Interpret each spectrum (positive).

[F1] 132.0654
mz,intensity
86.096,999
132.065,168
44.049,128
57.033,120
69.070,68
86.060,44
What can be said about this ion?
The ion is C5H10NO3+. Some main peaks are unassigned, so the spectrum may be mixed. The spectrum may be mixed. Retention time: 15.2 min. CE 50.

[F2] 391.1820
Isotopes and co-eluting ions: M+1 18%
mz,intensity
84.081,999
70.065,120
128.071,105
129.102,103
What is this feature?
[M+H]+ of C15H26N4O8; a weak lead is Lys-Glu-Asp, NCCCCC(N)C(=O)NC(CCC(=O)O)C(=O)NC(CC(=O)O)C(=O)O or something close to it. (p = 0.51). Retention time: 15.2 min. CE 50.
Candidates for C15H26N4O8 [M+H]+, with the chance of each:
- Lys-Asp-Glu, NCCCCC(N)C(=O)NC(CC(=O)O)C(=O)NC(CCC(=O)O)C(=O)O: 0.14
- Lys-Glu-Asp, NCCCCC(N)C(=O)NC(CCC(=O)O)C(=O)NC(CC(=O)O)C(=O)O: 0.06
- something else: 0.80
Assigned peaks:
- 70.065 C4H8N+
- 84.081 C5H10N+
- 128.071 C6H10NO2+
- 129.102 C6H13N2O+

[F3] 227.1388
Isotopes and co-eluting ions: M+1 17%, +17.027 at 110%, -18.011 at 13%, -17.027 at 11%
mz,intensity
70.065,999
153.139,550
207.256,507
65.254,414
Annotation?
Best ion formula, uncertain: C11H19N2O3+. (p = 0.59). Retention time: 15.2 min. CE 50.
Assigned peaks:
- 70.065 C4H8N+
- 153.139 C9H17N2+

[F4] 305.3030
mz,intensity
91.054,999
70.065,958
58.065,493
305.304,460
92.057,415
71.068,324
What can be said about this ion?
[M]+ of C21H38N: Benzododecinium, CCCCCCCCCCCC[N+](C)(C)Cc1ccccc1, or an isomer much like it. Likely class: Benzene and substituted derivatives. What was isolated is the M+1 isotope of that ion. (p = 0.90) The spectrum may be mixed. Retention time: 15.2 min. CE 50.

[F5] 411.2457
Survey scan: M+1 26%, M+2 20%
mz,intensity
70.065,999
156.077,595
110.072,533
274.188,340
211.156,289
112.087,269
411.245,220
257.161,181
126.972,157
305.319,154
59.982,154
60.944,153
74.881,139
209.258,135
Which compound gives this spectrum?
[M+H]+ of C17H30N8O4; a weak lead is CC(C)C(NC(=O)C(N)CCCN=C(N)N)C(=O)NC(Cc1cnc[nH]1)C(=O)O or something close to it. Likely class: Polypeptides. (p = 0.65). Retention time: 15.2 min. CE 50.
Candidates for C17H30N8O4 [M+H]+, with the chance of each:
- CC(C)C(NC(=O)C(N)CCCN=C(N)N)C(=O)NC(Cc1cnc[nH]1)C(=O)O: 0.65
- something else: 0.35
Assigned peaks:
- 70.065 C4H8N+
- 110.072 C5H8N3+
- 112.087 C5H10N3+
- 156.077 C6H10N3O2+
- 211.156 C10H19N4O+
- 257.161 C11H21N4O3+
- 411.245 C17H31N8O4+ (precursor)

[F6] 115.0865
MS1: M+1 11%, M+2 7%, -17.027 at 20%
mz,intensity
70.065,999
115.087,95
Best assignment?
The ion is C5H11N2O+. Likely class: Carboxylic acids and derivatives. (p = 1.00). Retention time: 15.2 min. CE 50.
Candidates, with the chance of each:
- 3-aminopiperidin-2-one, NC1CCCNC1=O as [M+H]+: 0.27
- Ornithine, NCCCC(N)C(=O)O as [M+H-H2O]+: 0.27
- prolinamide, NC(=O)C1CCCN1 as [M+H]+: 0.07
- something else: 0.39
Assigned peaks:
- 70.065 C4H8N+
- 115.087 C5H11N2O+ (precursor)

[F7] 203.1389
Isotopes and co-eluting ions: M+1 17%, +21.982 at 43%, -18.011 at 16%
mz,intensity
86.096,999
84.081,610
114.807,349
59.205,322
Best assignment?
The ion is C9H19N2O3+. A better scan would help confirm this. (p = 0.97). Retention time: 15.2 min. CE 50.
Candidates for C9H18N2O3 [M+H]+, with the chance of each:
- Ala-Ile, CCC(C)C(NC(=O)C(C)N)C(=O)O: 0.25
- Ala-Leu, CC(C)CC(NC(=O)C(C)N)C(=O)O: 0.09
- H-Beta-Ala-Leu-OH, CC(C)CC(NC(=O)CCN)C(=O)O: 0.08
- something else: 0.58
Assigned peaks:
- 84.081 C5H10N+
- 86.096 C5H12N+

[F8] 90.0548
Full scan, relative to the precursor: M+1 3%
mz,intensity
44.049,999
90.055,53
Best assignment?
[M+H]+ of C3H7NO2; best candidate, uncertain: Alanine, CC(N)C(=O)O. Likely class: Carboxylic acids and derivatives. (p = 0.51). Retention time: 15.2 min. CE 50.
Candidates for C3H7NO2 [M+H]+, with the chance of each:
- Alanine, CC(N)C(=O)O: 0.51
- Sarcosine, CNCC(=O)O: 0.13
- something else: 0.36
Assigned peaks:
- 44.049 C2H6N+
- 90.055 C3H8NO2+ (precursor)

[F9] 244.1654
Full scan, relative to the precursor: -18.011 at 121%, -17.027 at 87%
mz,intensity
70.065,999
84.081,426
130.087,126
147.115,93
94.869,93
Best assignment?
[M+H]+ of C11H21N3O3; a weak lead is Lysylproline, NCCCCC(N)C(=O)N1CCCC1C(=O)O or something close to it. Likely class: Carboxylic acids and derivatives. (p = 0.50). Retention time: 15.2 min. CE 50.
Candidates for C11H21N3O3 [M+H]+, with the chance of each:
- Lysylproline, NCCCCC(N)C(=O)N1CCCC1C(=O)O: 0.17
- prolyllysine, NCCCCC(NC(=O)C1CCCN1)C(=O)O: 0.14
- something else: 0.69
Assigned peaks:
- 70.065 C4H8N+
- 84.081 C5H10N+
- 130.087 C6H12NO2+

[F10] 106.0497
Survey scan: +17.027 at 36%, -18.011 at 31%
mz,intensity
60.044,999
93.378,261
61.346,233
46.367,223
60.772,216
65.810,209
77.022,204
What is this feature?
The ion is C3H8NO3+. A better scan would help confirm this. Retention time: 15.2 min. CE 50.

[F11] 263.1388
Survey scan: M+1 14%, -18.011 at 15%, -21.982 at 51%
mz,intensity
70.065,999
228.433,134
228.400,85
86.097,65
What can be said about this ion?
Likely formula C14H18N2O3 ([M+H]+, ion C14H19N2O3+). (p = 0.87). Retention time: 15.2 min. CE 50.
Assigned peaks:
- 70.065 C4H8N+
- 86.097 C5H12N+

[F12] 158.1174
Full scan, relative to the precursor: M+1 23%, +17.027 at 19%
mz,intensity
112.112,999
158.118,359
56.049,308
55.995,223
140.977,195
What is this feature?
Likely formula C8H15NO2 ([M+H]+, ion C8H16NO2+). Likely class: Carboxylic acids and derivatives. (p = 0.79). Retention time: 15.2 min. CE 50.
Assigned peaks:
- 56.049 C3H6N+
- 112.112 C7H14N+
- 158.118 C8H16NO2+ (precursor)

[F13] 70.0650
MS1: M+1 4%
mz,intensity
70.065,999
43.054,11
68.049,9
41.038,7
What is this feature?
The ion is C4H8N+. Possibly formed in the source. (p = 0.99). Retention time: 15.2 min. CE 50.
Assigned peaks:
- 41.038 C3H5+
- 43.054 C3H7+
- 70.065 C4H8N+ (precursor)

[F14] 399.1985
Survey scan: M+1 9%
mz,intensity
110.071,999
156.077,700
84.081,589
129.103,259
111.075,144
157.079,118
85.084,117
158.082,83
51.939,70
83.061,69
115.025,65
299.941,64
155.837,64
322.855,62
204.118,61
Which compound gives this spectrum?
Likely formula C16H26N6O6 ([M+H]+, ion C16H27N6O6+). Likely class: Polypeptides. (p = 0.95). Retention time: 15.2 min. CE 50.
Candidates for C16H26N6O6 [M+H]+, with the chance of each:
- NCCCCC(NC(=O)C(N)CC(=O)O)C(=O)NC(Cc1cnc[nH]1)C(=O)O: 0.08
- NCCCCC(N)C(=O)NC(CC(=O)O)C(=O)NC(Cc1cnc[nH]1)C(=O)O: 0.04
- something else: 0.88
Assigned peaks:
- 83.061 C4H7N2+
- 84.081 C5H10N+
- 110.071 C5H8N3+
- 129.103 C6H13N2O+
- 156.077 C6H10N3O2+

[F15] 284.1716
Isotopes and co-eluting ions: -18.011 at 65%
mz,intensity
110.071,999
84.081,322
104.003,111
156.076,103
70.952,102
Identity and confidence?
[M+H]+ of C12H21N5O3; a weak lead is lysylhistidine, NCCCCC(N)C(=O)NC(Cc1cnc[nH]1)C(=O)O or something close to it. Likely class: Carboxylic acids and derivatives. (p = 0.70). Retention time: 15.2 min. CE 50.
Candidates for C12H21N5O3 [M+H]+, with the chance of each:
- lysylhistidine, NCCCCC(N)C(=O)NC(Cc1cnc[nH]1)C(=O)O: 0.70
- something else: 0.30
Assigned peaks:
- 84.081 C5H10N+
- 110.071 C5H8N3+
- 156.076 C6H10N3O2+

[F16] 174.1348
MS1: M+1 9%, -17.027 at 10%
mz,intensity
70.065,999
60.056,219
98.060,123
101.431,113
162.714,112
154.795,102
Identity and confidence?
Likely formula C6H15N5O ([M+H]+, ion C6H16N5O+). (p = 0.99). Retention time: 15.2 min. CE 50.
Candidates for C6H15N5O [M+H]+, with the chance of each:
- 2-amino-5-carbamimidamidopentanimidic acid, N=C(N)NCCCC(N)C(N)=O: 0.25
- something else: 0.75
Assigned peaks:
- 70.065 C4H8N+

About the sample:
Source: Escherichia coli
Acquired on: Thermo Orbitrap Exploris 240
Sample: time: 4 h; dose: 4x MIC; material: culture supernatant; strain: clinical isolate
Title: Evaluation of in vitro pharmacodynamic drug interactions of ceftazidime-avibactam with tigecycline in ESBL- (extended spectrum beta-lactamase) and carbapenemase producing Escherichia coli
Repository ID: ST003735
